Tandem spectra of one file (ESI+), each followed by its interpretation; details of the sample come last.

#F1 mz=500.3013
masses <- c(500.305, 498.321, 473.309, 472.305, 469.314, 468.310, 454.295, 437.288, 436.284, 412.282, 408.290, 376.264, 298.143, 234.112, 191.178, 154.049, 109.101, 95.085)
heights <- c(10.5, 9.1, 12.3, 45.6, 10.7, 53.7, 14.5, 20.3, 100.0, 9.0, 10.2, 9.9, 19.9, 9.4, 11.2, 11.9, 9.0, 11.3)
assignment <- c("C29H42NO6+ (precursor)", NA, NA, "C28H42NO5+", NA, NA, "C28H40NO4+", NA, "C28H38NO3+", "C26H38NO3+", "C27H38NO2+", "C26H34NO+", "C18H20NO3+", "C13H16NO3+", NA, "C7H8NO3+", "C8H13+", "C7H11+")
Assignment: C29H42NO6+; most likely C29H41NO6 as [M+H]+. No structure assigned. (p = 0.78). Retention time: 12.3 min.
Candidates for C29H41NO6 [M+H]+, with the chance of each: SMTP-5, CC(C)=CCCC(C)=CCCC1(C)Oc2c(c(O)cc3c2CN(C(CC(C)C)C(=O)O)C3=O)CC1O: 13%; SMTP-10L, CCC(C)C(C(=O)O)N1Cc2c(cc(O)c3c2OC(C)(CCC=C(C)CCC=C(C)C)C(O)C3)C1=O: 5%; something else: 82%

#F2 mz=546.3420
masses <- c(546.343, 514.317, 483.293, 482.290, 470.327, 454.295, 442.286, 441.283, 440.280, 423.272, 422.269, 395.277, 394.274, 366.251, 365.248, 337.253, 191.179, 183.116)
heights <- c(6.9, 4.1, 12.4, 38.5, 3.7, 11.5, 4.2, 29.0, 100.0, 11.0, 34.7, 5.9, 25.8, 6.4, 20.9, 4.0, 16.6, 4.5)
assignment <- c("C31H48NO7+ (precursor)", "C30H44NO6+", NA, "C29H40NO5+", NA, "C28H40NO4+", NA, NA, "C27H38NO4+", NA, NA, NA, "C26H36NO2+", NA, "C25H33O2+", NA, NA, "C14H15+")
Assignment: [M+H]+ of C31H47NO7; a weak lead is COC1CC2C3(C)CCC4C(C)(C)CCCC4(C)C3CC(OC(C)=O)C2(C)C2=C1C(=O)N(CC(=O)O)C2OC or something close to it. Class: Prenol lipids. (p = 0.50). Retention time: 12.6 min.
Candidates for C31H47NO7 [M+H]+, with the chance of each: COC1CC2C3(C)CCC4C(C)(C)CCCC4(C)C3CC(OC(C)=O)C2(C)C2=C1C(=O)N(CC(=O)O)C2OC: 19%; something else: 81%

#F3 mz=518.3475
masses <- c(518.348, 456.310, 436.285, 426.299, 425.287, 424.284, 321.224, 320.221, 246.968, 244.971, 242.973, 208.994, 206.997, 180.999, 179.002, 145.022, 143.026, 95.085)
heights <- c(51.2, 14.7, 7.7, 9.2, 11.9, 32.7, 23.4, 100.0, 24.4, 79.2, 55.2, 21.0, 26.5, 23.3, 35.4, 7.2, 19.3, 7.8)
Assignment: Small ions: 95.085 C7H11+. Retention time: 12.9 min.

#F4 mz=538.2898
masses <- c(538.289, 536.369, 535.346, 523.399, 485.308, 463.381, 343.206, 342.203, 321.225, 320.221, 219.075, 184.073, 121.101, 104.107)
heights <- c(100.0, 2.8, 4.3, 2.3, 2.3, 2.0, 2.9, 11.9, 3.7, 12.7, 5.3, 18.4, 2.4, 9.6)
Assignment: Small ions: 121.101 C9H13+, 104.107 C5H14NO+. Often a marker: 104.107 (choline); isomers are possible. Retention time: 12.7 min.

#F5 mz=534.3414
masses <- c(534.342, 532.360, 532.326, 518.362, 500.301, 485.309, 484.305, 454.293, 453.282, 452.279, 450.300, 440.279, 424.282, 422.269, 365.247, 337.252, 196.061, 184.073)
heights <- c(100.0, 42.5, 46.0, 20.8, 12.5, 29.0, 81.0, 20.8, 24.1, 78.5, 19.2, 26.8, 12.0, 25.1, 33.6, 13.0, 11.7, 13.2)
assignment <- c("C30H48NO7+ (precursor)", NA, NA, NA, "C29H42NO6+", NA, "C29H42NO5+", "C28H40NO4+", NA, "C28H38NO4+", "C29H40NO3+", "C27H38NO4+", "C27H38NO3+", "C27H36NO3+", NA, "C24H33O+", "C9H10NO4+", "C9H12O4+•")
Assignment: C30H48NO7+; most likely C30H47NO7 as [M+H]+. No structure assigned. (p = 0.88). Retention time: 13.1 min.

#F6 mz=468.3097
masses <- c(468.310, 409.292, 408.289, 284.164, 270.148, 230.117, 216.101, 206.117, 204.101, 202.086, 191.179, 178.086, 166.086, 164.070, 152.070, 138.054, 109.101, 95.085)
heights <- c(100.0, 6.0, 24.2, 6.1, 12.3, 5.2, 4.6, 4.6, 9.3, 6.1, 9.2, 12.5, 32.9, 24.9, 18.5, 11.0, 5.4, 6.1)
assignment <- c("C29H42NO4+ (precursor)", NA, "C27H38NO2+", "C18H22NO2+", "C17H20NO2+", "C14H16NO2+", "C13H14NO2+", "C12H16NO2+", "C12H14NO2+", "C12H12NO2+", NA, "C10H12NO2+", "C9H12NO2+", "C9H10NO2+", "C8H10NO2+", "C7H8NO2+", "C8H13+", "C7H11+")
Assignment: C29H42NO4+; most likely C29H41NO4 as [M+H]+. No structure assigned. Class: Prenol lipids. (p = 0.76). Retention time: 12.6 min.

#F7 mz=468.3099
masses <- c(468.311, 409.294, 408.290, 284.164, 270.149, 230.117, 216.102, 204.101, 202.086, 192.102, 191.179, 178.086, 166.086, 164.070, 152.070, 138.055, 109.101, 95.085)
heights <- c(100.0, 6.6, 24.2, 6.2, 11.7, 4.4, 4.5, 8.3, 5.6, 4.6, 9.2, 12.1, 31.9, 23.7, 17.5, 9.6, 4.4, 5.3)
assignment <- c("C29H42NO4+ (precursor)", NA, "C27H38NO2+", "C18H22NO2+", "C17H20NO2+", "C14H16NO2+", "C13H14NO2+", "C12H14NO2+", "C12H12NO2+", "C11H14NO2+", NA, "C10H12NO2+", "C9H12NO2+", "C9H10NO2+", "C8H10NO2+", "C7H8NO2+", "C8H13+", "C7H11+")
Assignment: C29H42NO4+; most likely C29H41NO4 as [M+H]+. No structure assigned. Class: Prenol lipids. (p = 0.76). Retention time: 12.6 min.

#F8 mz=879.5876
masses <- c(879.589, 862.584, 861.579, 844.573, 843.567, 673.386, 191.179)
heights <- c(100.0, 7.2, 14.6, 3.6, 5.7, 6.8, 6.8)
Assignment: Losses from the precursor: H2O to 861.579, 2 H2O to 843.567. Retention time: 12.2 min.

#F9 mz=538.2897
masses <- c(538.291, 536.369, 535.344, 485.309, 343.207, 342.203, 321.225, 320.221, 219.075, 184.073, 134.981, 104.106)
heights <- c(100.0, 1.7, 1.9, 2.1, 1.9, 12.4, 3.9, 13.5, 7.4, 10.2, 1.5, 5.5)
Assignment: Tentative formulas, best first: C26H46NNaO7P+, score 0.31. Small ions: 104.106 C5H14NO+. Often a marker: 104.106 (choline); isomers are possible. Retention time: 12.7 min.

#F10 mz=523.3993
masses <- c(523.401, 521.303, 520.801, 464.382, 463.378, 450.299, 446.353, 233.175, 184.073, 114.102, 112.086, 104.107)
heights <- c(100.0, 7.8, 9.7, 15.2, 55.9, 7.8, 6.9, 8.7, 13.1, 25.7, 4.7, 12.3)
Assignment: Tentative composition C31H55O6+. This ion alone may not settle the call. Retention time: 12.6 min.

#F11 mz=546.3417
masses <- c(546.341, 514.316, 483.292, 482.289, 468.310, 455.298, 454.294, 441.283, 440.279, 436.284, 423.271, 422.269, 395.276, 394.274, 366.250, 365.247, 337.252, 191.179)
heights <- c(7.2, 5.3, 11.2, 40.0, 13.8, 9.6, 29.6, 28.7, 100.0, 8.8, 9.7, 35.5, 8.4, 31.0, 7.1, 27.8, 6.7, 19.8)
assignment <- c("C31H48NO7+ (precursor)", "C30H44NO6+", NA, "C29H40NO5+", "C29H42NO4+", NA, "C28H40NO4+", NA, "C27H38NO4+", "C28H38NO3+", NA, NA, NA, "C26H36NO2+", NA, "C25H33O2+", "C24H33O+", NA)
Assignment: [M+H]+ of C31H47NO7; a weak lead is COC1CC2C3(C)CCC4C(C)(C)CCCC4(C)C3CC(OC(C)=O)C2(C)C2=C1C(=O)N(CC(=O)O)C2OC or something close to it. Class: Prenol lipids. (p = 0.50). Retention time: 12.7 min.
Candidates for C31H47NO7 [M+H]+, with the chance of each: COC1CC2C3(C)CCC4C(C)(C)CCCC4(C)C3CC(OC(C)=O)C2(C)C2=C1C(=O)N(CC(=O)O)C2OC: 19%; something else: 81%

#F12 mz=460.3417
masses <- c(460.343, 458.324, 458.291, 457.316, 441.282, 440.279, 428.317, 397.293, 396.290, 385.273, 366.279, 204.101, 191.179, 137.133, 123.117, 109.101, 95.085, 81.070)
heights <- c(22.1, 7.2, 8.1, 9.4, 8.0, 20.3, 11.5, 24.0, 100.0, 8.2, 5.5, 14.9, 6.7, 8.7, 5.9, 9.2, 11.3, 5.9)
assignment <- c("C28H46NO4+ (precursor)", NA, NA, NA, NA, NA, "C27H42NO3+", NA, "C26H38NO2+", "C25H37O3+", "C25H36NO+", "C12H14NO2+", NA, "C10H17+", "C9H15+", "C8H13+", "C7H11+", "C6H9+")
Assignment: C28H46NO4+; most likely C28H45NO4 as [M+H]+. No structure assigned. Class: Steroids and steroid derivatives. (p = 0.84). Retention time: 12.2 min.

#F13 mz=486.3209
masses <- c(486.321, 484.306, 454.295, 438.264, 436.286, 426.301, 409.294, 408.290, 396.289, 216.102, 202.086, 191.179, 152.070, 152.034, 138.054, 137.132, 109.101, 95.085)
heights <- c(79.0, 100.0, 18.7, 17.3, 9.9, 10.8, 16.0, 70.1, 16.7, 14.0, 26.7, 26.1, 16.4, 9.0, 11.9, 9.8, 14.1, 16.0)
assignment <- c("C29H44NO5+ (precursor)", NA, "C28H40NO4+", "C27H36NO4+", "C28H38NO3+", "C27H40NO3+", NA, "C27H38NO2+", "C26H38NO2+", "C13H14NO2+", "C12H12NO2+", NA, "C8H10NO2+", "C7H6NO3+", "C7H8NO2+", "C10H17+", "C8H13+", "C7H11+")
Assignment: C29H44NO5+; most likely C29H43NO5 as [M+H]+. No structure assigned. (p = 0.98). Retention time: 12.5 min.

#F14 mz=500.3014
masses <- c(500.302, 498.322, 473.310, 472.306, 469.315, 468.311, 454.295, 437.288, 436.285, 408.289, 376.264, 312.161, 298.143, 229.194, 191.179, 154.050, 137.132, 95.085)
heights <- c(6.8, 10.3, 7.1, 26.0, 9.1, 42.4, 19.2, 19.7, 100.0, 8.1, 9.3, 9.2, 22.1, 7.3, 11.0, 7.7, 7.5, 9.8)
assignment <- c("C29H42NO6+ (precursor)", NA, NA, "C28H42NO5+", NA, NA, "C28H40NO4+", NA, "C28H38NO3+", "C27H38NO2+", "C26H34NO+", NA, "C18H20NO3+", "C17H25+", NA, "C7H8NO3+", "C10H17+", "C7H11+")
Assignment: C29H42NO6+; most likely C29H41NO6 as [M+H]+. No structure assigned. (p = 0.77). Retention time: 12.3 min.
Candidates for C29H41NO6 [M+H]+, with the chance of each: SMTP-5, CC(C)=CCCC(C)=CCCC1(C)Oc2c(c(O)cc3c2CN(C(CC(C)C)C(=O)O)C3=O)CC1O: 13%; SMTP-10L, CCC(C)C(C(=O)O)N1Cc2c(cc(O)c3c2OC(C)(CCC=C(C)CCC=C(C)C)C(O)C3)C1=O: 5%; something else: 82%

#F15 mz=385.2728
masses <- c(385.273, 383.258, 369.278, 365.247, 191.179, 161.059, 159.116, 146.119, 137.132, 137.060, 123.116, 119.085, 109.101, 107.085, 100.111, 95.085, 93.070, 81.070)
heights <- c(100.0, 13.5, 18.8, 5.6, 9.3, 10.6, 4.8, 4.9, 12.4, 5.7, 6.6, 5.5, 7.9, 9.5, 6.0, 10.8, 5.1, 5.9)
assignment <- c("C25H37O3+ (precursor)", NA, NA, NA, NA, "C10H9O2+", "C12H15+", NA, "C10H17+", "C8H9O2+", "C9H15+", "C9H11+", "C8H13+", "C8H11+", NA, "C7H11+", "C7H9+", "C6H9+")
Assignment: The ion is C25H37O3+. (p = 0.92). Retention time: 13.0 min.

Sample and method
Organism: Hyrtios (sponge)
Material: frozen sponge tissue
Setting: Solomon Islands
Extract: dichloromethane-methanol (1:1)
Method: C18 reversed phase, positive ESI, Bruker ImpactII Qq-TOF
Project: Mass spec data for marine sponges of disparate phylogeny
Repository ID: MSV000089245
